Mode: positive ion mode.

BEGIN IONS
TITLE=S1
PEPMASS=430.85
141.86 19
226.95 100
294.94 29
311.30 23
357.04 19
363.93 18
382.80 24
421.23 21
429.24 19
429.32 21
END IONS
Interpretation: Reads as inorganic or metal-containing ion. (p = 0.65). It comes off at 8.7 min.

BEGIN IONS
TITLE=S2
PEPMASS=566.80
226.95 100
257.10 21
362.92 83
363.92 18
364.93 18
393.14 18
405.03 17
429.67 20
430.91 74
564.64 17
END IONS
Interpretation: Reads as inorganic or metal-containing ion. (p = 0.65). It comes off at 9.4 min.

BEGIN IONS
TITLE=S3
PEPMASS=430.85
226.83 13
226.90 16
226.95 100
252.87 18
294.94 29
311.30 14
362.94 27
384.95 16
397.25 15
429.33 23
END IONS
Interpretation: Reads as inorganic or metal-containing ion. (p = 0.65). It comes off at 9.8 min.

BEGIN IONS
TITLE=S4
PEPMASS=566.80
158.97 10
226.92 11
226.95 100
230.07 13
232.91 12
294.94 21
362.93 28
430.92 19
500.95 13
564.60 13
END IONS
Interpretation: Reads as inorganic or metal-containing ion. (p = 0.65). It comes off at 10.1 min.

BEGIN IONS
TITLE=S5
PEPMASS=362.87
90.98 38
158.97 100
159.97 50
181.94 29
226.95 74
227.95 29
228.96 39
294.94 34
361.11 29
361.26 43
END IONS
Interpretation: Reads as inorganic or metal-containing ion. (p = 0.65). It comes off at 10.1 min.

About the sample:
Organism: Homo sapiens
Mass spectrometer: maXis
Study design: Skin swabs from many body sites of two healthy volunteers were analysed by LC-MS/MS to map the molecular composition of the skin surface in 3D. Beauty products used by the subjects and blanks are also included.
Material: skin swab
Clinical group: healthy
Method: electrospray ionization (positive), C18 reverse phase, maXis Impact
Extract: ethanol-water (1:1)
Data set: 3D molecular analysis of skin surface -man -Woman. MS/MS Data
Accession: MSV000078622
